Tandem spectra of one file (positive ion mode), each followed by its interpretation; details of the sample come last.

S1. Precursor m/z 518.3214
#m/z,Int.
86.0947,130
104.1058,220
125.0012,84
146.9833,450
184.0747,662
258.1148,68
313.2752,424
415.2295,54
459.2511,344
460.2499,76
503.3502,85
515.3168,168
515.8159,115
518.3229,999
Composition C24H50NNaO7P+; not identified further. This scan alone may not settle the call. Confidence 0.96. Elutes at 7.1 min.

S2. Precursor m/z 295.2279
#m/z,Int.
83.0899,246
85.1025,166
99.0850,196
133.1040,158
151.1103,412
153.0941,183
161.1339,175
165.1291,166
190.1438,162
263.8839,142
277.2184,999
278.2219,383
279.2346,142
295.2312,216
Composition C18H31O3+; not identified further. Some main peaks are unassigned, so the spectrum may be mixed. Elutes at 7.6 min.

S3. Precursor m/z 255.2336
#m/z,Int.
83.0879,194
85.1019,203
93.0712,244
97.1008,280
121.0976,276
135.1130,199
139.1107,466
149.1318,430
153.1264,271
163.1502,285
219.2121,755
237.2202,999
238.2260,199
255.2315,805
Assigned ions: 219.2121 C16H27+, 97.1008 C7H13+, 85.1019 C6H13+. Ion formula probably C16H31O2+. Elutes at 7.1 min.

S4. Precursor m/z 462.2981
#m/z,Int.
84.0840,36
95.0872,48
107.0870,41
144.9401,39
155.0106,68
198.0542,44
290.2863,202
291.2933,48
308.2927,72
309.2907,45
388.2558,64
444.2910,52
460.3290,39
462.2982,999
Ion formula probably C23H45NO6P+. This scan alone may not settle the call. Elutes at 7.1 min.

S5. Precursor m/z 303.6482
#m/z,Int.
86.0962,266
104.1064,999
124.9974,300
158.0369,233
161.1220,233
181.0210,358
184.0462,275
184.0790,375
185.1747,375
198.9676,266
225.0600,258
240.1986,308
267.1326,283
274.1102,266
Low-mass fragments fit 86.0962 C5H12N+. Often a marker: 86.0962 (leucine or isoleucine immonium); isomers are possible. Elutes at 7.0 min.

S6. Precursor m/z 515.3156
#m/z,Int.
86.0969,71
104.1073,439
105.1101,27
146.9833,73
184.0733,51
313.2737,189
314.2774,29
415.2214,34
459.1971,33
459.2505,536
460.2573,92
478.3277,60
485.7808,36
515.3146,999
Low-mass fragments fit 104.1073 C5H14NO+, 86.0969 C5H12N+. Often a marker: 104.1073 (choline); isomers are possible. Elutes at 7.3 min.

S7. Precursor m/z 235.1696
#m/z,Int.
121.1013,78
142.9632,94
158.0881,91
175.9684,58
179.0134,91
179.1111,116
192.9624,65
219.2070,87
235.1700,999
Ion C15H23O2+, likely [M+H]+ of C15H22O2; structure open. Elutes at 7.1 min.

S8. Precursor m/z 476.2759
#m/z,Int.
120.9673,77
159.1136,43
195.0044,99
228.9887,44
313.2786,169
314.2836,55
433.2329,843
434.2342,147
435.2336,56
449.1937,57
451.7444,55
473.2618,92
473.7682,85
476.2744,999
A weak lead: LPE 16:0, C21H44NO7P, [M+Na]+. Confidence 0.53. Elutes at 7.2 min.

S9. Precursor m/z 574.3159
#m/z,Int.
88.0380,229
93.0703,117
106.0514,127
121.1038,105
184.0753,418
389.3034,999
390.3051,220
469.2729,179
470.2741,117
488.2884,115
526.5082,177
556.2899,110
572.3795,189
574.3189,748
Low-mass fragments fit 93.0703 C7H9+. Elutes at 7.5 min.

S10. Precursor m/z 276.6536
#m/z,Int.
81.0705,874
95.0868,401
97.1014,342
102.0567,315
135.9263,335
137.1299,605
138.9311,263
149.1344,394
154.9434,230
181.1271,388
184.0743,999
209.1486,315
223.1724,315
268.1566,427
No confident match or formula. Elutes at 7.2 min.

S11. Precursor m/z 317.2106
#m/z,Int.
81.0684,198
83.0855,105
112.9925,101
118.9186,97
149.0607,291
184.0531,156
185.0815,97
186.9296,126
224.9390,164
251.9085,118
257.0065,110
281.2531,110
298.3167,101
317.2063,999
Low-mass fragments fit 83.0855 C6H11+. Elutes at 7.6 min.

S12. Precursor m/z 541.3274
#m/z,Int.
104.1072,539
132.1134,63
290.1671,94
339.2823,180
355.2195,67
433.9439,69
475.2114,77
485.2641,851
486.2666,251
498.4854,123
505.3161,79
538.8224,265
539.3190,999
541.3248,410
Neutral losses: C4H8 to 485.2641. Low-mass fragments fit 132.1134 C5H14N3O+, 104.1072 C5H14NO+. Often a marker: 104.1072 (choline); isomers are possible. Elutes at 7.5 min.

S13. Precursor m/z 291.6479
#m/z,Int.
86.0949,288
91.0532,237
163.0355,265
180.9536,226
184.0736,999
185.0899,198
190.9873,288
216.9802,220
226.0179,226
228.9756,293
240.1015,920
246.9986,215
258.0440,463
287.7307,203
Unknown. Elutes at 7.0 min.

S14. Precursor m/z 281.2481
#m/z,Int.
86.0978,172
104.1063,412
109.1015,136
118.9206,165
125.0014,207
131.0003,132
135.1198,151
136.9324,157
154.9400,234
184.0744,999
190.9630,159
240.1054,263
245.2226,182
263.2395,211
Low-mass fragments fit 109.1015 C8H13+. Elutes at 7.5 min.

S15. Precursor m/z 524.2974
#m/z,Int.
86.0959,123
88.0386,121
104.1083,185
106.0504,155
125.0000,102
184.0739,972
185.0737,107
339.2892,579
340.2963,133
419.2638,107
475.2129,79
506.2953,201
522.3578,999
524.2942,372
Composition C24H47NO9P+; not identified further. Confidence 0.95. Elutes at 7.4 min.

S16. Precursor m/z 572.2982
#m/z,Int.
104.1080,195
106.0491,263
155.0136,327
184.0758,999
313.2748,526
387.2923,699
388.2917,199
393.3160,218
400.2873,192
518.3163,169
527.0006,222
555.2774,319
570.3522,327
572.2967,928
Ion formula probably C28H47NO9P+. This scan alone may not settle the call. Elutes at 7.1 min.

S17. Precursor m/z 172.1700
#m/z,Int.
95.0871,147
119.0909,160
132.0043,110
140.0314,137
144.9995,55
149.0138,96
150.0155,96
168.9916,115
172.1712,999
Ion formula probably C10H22NO+. Elutes at 7.0 min.

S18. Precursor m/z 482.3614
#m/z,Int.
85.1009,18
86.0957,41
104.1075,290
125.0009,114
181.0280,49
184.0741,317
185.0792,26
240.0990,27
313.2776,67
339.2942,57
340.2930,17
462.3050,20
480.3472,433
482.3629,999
Composition C24H53NO6P+; not identified further. Class: Glycerophospholipids. Confidence 1.00. Elutes at 7.5 min.

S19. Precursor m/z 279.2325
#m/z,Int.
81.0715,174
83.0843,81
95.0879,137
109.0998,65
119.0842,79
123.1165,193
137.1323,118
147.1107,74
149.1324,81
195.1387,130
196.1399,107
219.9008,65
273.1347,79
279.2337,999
Composition C18H31O2+; not identified further. Elutes at 7.3 min.

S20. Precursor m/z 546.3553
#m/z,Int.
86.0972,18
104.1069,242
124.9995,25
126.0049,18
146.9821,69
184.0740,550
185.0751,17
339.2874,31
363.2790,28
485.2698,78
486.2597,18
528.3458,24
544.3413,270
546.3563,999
Fragment formulas: 528.3458 C28H51NO6P+, 184.0740 C5H15NO4P+, 124.9995 C2H6O4P+, 104.1069 C5H14NO+. Ion C28H53NO7P+, likely [M+H]+ of C28H52NO7P; structure open. Confidence 0.94. Elutes at 7.3 min.

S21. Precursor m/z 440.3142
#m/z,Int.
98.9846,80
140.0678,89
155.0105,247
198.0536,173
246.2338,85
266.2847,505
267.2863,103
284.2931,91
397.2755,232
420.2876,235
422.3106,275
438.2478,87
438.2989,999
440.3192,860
Tentative formulas, best first: C21H47NO6P+, score 0.31. Elutes at 7.4 min.

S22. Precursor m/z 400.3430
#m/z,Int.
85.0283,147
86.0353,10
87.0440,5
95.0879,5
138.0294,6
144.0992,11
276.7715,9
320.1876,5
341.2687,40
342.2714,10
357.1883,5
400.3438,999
Composition C23H46NO4+; not identified further. Class: Fatty Acyls. This scan alone may not settle the call. Confidence 0.97. Elutes at 7.7 min.

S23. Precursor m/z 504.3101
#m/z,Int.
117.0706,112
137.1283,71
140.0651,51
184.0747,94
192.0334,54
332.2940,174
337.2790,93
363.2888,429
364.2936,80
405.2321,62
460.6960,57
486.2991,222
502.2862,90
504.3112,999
Ion formula probably C25H47NO7P+. Class: Glycerophospholipids. Confidence 0.86. Elutes at 7.2 min.

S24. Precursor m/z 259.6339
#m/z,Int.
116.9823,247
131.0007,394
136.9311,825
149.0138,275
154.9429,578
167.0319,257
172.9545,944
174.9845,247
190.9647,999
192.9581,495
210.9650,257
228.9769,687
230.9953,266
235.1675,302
Reads as inorganic or metal-containing ion. Confidence 0.65. Elutes at 7.4 min.

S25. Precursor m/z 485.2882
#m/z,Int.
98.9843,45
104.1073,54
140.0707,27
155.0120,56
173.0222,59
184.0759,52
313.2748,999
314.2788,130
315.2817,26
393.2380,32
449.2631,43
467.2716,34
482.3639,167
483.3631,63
A weak lead: LPG 16:0, C22H45O9P, [M+H]+. This scan alone may not settle the call. Confidence 0.69. Elutes at 7.5 min.

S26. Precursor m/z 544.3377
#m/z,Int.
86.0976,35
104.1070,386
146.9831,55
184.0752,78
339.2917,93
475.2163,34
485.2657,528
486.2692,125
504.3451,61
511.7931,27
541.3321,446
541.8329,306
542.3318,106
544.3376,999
Ion C26H52NNaO7P+, likely [M+Na]+ of C26H52NO7P; structure open. Confidence 0.95. Elutes at 7.5 min.

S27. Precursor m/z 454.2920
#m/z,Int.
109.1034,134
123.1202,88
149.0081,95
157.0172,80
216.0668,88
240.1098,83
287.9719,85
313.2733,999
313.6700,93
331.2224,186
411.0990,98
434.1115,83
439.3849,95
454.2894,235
Ion formula probably C21H45NO7P+. This scan alone may not settle the call. Confidence 0.59. Elutes at 7.0 min.

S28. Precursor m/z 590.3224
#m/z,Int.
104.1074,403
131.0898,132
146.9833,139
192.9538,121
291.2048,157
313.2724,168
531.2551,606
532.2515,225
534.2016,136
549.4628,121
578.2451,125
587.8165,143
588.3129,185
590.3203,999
Ion formula probably C30H50NNaO7P+. This scan alone may not settle the call. Elutes at 7.0 min.

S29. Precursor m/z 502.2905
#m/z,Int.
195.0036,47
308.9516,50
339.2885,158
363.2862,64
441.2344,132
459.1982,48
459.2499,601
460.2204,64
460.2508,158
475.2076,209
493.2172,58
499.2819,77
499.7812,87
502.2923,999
Ion C23H46NNaO7P+, likely [M+Na]+ of C23H46NO7P; structure open. Confidence 0.93. Elutes at 7.4 min.

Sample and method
Source: Mus musculus
Mass spectrometer: maXis
Preparation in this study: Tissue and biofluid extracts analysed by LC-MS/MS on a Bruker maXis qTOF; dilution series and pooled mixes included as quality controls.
Material: small intestine
Dataset: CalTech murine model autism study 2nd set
